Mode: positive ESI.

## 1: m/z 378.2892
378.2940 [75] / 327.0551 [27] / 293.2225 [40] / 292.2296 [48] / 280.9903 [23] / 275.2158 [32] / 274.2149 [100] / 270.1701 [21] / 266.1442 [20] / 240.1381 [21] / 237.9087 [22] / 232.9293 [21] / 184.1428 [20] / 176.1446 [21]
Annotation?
Formula candidates: C19H40NO6+ 0.12. Retention 9.8 min.

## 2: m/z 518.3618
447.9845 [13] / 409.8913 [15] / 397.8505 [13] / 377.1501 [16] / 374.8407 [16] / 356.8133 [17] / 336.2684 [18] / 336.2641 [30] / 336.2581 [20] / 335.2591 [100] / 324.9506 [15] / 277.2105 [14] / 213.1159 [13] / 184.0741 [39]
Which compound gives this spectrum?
Best ion formula, uncertain: C27H53NO6P+. Another ion of the same compound would help confirm this. Much of the strong signal is not assigned to this ion. Retention 11.9 min.

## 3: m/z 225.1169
166.0579 [25] / 165.0687 [21] / 165.0560 [79] = C9H9O3+ (loss of C3H8O) / 161.9645 [15] / 148.9595 [19] / 122.0668 [13] / 121.0768 [15] / 121.0635 [56] = C8H9O+ / 119.0511 [13] = C8H7O+ / 103.0541 [11] = C8H7+ / 93.0702 [100] = C7H9+ / 91.0629 [14] / 91.0540 [85] = C7H7+ / 79.0546 [12] = C6H7+
What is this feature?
Best ion formula, uncertain: C12H17O4+. This scan alone may not settle the call. Confidence 0.78. Retention 12.9 min.
Possible structures for C12H16O4 [M+H]+ (probability): 3-hydroxypropyl 2-(4-methoxyphenyl)acetate, COc1ccc(CC(=O)OCCCO)cc1, p=10%; something else, p=90%

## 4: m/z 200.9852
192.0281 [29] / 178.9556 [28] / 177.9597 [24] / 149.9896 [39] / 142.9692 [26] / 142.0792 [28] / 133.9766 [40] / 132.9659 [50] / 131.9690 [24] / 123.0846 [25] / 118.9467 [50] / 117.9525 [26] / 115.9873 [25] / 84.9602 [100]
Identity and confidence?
Unknown. Retention 13.0 min.

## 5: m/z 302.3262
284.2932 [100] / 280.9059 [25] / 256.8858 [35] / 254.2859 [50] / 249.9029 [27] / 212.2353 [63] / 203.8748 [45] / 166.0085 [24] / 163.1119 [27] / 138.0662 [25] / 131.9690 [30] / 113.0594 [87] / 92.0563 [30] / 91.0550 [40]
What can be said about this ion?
Not annotated. Retention 13.0 min.

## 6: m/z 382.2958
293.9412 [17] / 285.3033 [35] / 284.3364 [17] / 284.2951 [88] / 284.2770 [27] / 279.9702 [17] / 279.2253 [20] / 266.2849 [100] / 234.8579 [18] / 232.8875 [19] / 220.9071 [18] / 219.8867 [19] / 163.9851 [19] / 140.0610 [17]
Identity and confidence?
Formula candidates: C22H40NO4+ 0.12. Retention 13.2 min.

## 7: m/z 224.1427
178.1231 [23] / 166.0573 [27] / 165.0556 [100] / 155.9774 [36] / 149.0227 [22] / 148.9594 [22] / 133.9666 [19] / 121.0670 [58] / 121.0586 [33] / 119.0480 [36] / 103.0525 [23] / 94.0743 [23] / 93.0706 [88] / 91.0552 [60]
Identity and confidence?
Small ions: 93.0706 C7H9+. Retention 13.3 min.

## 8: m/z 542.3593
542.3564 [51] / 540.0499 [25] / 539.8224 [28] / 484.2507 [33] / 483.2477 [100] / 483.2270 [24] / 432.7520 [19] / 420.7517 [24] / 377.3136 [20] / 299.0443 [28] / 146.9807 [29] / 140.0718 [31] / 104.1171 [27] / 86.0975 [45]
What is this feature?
Small ions: 104.1171 C4H14N3+, 86.0975 C5H12N+. Commonly read as 86.0975 (leucine or isoleucine immonium), though other structures fit. Retention 13.4 min.

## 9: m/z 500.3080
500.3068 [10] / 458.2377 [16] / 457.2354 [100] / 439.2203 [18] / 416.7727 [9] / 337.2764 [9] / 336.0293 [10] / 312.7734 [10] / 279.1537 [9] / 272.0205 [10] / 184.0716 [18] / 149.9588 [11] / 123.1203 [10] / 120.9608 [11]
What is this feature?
Not annotated. Retention 13.5 min.

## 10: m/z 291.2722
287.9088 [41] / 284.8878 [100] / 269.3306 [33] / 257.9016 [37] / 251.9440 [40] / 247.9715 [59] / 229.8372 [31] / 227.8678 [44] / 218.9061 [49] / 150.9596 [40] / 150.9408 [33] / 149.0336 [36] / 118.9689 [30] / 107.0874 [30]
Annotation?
Small ions: 107.0874 C8H11+. Retention 14.1 min.

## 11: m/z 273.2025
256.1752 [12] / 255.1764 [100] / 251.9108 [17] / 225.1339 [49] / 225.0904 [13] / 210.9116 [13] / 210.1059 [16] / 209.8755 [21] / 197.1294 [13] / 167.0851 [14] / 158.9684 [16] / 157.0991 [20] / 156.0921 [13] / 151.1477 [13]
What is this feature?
Mass differences fit NH3 to 256.1752. Retention 14.4 min.

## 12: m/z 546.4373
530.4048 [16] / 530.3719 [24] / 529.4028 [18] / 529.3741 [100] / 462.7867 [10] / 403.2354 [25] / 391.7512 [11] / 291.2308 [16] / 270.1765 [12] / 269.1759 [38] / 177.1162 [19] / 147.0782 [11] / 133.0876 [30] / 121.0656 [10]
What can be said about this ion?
Mass differences fit NH3 to 529.4028. Retention 14.6 min.

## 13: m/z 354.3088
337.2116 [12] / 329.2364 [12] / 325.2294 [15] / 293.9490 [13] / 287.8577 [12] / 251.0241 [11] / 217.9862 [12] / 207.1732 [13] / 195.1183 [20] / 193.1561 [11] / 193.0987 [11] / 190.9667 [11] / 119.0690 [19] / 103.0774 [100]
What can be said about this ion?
Small ions: 119.0690 C5H11O3+. Retention 15.5 min.

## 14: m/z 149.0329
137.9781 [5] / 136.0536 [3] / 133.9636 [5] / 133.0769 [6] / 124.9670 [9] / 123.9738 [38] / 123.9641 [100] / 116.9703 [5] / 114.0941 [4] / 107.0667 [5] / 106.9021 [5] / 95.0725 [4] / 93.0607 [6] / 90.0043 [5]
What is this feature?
Reads as inorganic or metal-containing ion. This scan alone may not settle the call. Confidence 0.74. Retention 15.5 min.

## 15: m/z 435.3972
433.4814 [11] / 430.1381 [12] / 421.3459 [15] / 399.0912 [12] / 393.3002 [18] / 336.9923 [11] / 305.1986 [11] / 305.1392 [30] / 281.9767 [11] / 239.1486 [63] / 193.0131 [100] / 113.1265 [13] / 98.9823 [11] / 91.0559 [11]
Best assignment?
Not annotated. Retention 15.5 min.

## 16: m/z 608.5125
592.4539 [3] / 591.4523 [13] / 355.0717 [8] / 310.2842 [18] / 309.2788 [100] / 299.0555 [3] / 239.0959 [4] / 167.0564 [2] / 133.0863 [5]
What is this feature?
Formula candidates: C33H70NO8+ 0.13. Retention 15.9 min.

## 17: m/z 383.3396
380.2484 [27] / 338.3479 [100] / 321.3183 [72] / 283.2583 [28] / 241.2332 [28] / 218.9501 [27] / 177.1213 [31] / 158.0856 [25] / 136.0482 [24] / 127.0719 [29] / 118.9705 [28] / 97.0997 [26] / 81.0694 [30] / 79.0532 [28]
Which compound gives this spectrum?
Small ions: 97.0997 C7H13+. Retention 16.1 min.

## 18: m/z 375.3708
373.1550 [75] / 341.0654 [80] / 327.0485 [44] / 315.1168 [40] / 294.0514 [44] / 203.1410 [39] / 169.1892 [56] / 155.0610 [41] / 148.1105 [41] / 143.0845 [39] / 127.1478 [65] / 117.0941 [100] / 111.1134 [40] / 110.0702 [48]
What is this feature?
Small ions: 127.1478 C9H19+. Retention 16.3 min.

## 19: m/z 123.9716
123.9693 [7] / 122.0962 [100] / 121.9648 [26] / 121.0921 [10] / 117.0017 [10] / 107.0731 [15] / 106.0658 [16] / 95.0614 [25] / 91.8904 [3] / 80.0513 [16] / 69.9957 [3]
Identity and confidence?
Not annotated. Retention 16.9 min.

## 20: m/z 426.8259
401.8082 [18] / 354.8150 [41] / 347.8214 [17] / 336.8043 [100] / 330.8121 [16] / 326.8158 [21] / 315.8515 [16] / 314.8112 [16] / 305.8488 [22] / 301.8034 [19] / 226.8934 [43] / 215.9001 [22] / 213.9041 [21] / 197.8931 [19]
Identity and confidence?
No confident match or formula. Retention 17.2 min.

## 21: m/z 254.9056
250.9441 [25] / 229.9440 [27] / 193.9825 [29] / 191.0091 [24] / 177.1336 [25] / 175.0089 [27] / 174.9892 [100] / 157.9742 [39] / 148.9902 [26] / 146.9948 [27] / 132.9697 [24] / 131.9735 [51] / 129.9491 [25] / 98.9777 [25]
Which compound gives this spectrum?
Unassigned. Retention 17.3 min.

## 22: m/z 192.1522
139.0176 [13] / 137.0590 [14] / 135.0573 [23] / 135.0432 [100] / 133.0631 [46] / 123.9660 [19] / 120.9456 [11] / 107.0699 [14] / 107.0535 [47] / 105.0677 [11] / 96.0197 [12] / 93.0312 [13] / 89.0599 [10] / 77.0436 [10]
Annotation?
Unknown. Retention 17.5 min.

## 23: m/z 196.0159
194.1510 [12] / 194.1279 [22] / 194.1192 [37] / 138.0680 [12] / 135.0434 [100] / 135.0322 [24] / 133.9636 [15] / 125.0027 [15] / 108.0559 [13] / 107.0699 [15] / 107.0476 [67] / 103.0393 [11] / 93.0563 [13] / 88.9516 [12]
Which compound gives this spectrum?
Unassigned. Retention 17.5 min.
